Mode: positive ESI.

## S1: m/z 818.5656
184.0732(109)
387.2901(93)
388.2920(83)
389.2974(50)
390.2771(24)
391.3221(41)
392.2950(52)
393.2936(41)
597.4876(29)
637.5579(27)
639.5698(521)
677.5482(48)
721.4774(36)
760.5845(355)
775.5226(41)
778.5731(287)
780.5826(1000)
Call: Best ion formula, uncertain: C47H81NO8P+. A better scan would help confirm this. Elutes at 7.4 min.

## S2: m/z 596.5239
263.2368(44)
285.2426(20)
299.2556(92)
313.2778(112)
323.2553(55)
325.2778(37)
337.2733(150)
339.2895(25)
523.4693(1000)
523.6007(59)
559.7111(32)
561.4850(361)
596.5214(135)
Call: Best ion formula, uncertain: C36H70NO5+. Elutes at 7.3 min.
Peak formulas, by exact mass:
596.5214 precursor
561.4850 C36H65O4+
523.4693 C33H63O4+
337.2733 C21H37O3+
313.2778 C22H35N+•
263.2368 C18H31O+

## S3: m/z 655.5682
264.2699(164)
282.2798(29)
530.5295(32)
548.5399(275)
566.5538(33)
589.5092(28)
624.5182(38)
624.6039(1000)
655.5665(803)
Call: Reads as inorganic or metal-containing ion. Estimated probability 0.80. Elutes at 7.4 min.

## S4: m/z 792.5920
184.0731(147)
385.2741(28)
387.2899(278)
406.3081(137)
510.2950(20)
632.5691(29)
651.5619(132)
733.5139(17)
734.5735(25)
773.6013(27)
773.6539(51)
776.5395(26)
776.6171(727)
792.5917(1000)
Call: Best ion formula, uncertain: C46H83NO7P+. Elutes at 7.5 min.

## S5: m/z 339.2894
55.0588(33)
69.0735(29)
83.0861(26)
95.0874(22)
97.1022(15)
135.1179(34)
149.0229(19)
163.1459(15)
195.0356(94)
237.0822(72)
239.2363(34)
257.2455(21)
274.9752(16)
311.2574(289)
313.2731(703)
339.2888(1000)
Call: Best ion formula, uncertain: C21H39O3+. Possibly formed in the source. Estimated probability 0.84. Elutes at 7.5 min.
Peak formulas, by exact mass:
339.2888 precursor
313.2731 C19H37O3+
311.2574 C19H35O3+
239.2363 C16H31O+
135.1179 C10H15+

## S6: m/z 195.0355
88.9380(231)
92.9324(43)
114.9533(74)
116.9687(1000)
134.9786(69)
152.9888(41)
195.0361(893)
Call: Reads as inorganic or metal-containing ion. Estimated probability 0.80. Elutes at 7.5 min.

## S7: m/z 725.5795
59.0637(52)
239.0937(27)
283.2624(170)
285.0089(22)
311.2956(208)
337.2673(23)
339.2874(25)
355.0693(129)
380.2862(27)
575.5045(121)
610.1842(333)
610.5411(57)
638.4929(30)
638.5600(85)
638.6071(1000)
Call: Best ion formula, uncertain: C45H77N2O5+. Another ion of the same compound would help confirm this. Much of the strong signal is not assigned to this ion. Elutes at 7.5 min.

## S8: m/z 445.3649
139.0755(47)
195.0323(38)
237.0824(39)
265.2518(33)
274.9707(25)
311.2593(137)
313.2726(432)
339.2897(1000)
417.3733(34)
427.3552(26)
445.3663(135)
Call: Best ion formula, uncertain: C29H49O3+. A better scan would help confirm this. Estimated probability 0.60. Elutes at 7.5 min.
Peak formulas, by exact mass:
445.3663 precursor
339.2897 C21H39O3+
313.2726 C19H37O3+
311.2593 C19H35O3+
139.0755 C8H11O2+

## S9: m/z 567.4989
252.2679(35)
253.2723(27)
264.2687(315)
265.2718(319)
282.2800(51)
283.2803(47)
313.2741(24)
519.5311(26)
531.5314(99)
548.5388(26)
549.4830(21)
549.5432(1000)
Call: The ion is C35H67O5+. Much of the strong signal is not assigned to this ion. Elutes at 7.4 min.

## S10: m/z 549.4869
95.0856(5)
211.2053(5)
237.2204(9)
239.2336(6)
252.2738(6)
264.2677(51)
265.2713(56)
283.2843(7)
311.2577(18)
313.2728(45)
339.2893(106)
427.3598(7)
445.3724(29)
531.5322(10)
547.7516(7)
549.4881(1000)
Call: Best ion formula, uncertain: C35H65O4+. Elutes at 7.5 min.
Peak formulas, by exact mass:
549.4881 precursor
339.2893 C21H39O3+
313.2728 C19H37O3+
311.2577 C19H35O3+
237.2204 C16H29O+
211.2053 C14H27O+
95.0856 C7H11+

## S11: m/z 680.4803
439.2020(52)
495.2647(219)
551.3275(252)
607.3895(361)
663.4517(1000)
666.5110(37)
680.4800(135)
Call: Likely Tris(2,4-di-tert-butylphenyl)phosphate, CC(C)(C)c1ccc(OP(=O)(Oc2ccc(C(C)(C)C)cc2C(C)(C)C)Oc2ccc(C(C)(C)C)cc2C(C)(C)C)c(C(C)(C)C)c1 (C42H63O4P, [M+NH4]+). Likely class: Organic phosphoric acids and derivatives. Estimated probability 0.73. Elutes at 7.6 min.
Structure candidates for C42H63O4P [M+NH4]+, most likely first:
Tris(2,4-di-tert-butylphenyl)phosphate, CC(C)(C)c1ccc(OP(=O)(Oc2ccc(C(C)(C)C)cc2C(C)(C)C)Oc2ccc(C(C)(C)C)cc2C(C)(C)C)c(C(C)(C)C)c1 73%
tris(3,5-ditert-butylphenyl) phosphate, CC(C)(C)c1cc(OP(=O)(Oc2cc(C(C)(C)C)cc(C(C)(C)C)c2)Oc2cc(C(C)(C)C)cc(C(C)(C)C)c2)cc(C(C)(C)C)c1 4%
none of these 23%
Peak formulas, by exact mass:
680.4800 precursor
663.4517 C42H64O4P+
607.3895 C38H56O4P+
551.3275 C34H48O4P+
495.2647 C30H40O4P+
439.2020 C26H32O4P+

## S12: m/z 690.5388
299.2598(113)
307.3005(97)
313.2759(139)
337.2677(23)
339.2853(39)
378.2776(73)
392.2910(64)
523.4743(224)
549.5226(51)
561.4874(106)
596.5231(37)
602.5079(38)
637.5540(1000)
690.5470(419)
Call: Best ion formula, uncertain: C38H77NO7P+. A better scan would help confirm this. Elutes at 7.3 min.

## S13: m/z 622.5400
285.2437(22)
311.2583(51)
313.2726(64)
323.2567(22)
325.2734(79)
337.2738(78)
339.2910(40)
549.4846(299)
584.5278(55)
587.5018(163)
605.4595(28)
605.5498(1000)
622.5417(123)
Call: The ion is C38H72NO5+. Much of the strong signal is not assigned to this ion. Elutes at 7.4 min.

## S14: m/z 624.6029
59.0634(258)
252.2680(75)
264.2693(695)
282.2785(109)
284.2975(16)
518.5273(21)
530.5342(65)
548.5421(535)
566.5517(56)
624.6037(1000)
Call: Reads as inorganic or metal-containing ion. A better scan would help confirm this. Estimated probability 0.78. Elutes at 7.4 min.

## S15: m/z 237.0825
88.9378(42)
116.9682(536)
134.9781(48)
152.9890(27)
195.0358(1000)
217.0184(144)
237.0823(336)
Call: Likely calcium adduct ion: CaC8H21O3S+. Estimated probability 0.93. Elutes at 7.5 min.

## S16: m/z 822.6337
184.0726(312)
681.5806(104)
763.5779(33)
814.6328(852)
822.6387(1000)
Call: Best ion formula, uncertain: C48H89NO7P+. Elutes at 7.6 min.

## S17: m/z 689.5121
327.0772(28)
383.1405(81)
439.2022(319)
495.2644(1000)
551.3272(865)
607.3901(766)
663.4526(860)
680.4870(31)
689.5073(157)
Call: Best ion formula, uncertain: C43H70NaO5+. Another ion of the same compound would help confirm this. Much of the strong signal is not assigned to this ion. Elutes at 7.6 min.

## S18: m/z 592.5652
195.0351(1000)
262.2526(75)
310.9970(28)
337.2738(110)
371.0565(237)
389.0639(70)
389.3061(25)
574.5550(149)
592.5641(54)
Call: The ion is C38H74NO3+. A better scan would help confirm this. Much of the strong signal is not assigned to this ion. Elutes at 7.6 min.

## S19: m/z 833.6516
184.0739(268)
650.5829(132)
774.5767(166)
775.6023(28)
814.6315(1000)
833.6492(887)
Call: Likely the lipid SM 42:3;O2 (C47H91N2O6P, [M+Na]+). A better scan would help confirm this. Estimated probability 0.75. Elutes at 7.4 min.
Peak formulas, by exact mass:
833.6492 precursor
774.5767 C44H82NNaO6P+

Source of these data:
Species: Rattus norvegicus
Study design: Rats received bilateral rotator cuff tears of the supraspinatus muscle. Muscle lipidomes were profiled at 0, 10, 30 and 60 days after surgery to follow changes over time.
Preparation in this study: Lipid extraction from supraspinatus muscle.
Run details: health: rotator cuff tear; setting: left shoulder; material: supraspinatus muscle; time: 30 days after surgery
Data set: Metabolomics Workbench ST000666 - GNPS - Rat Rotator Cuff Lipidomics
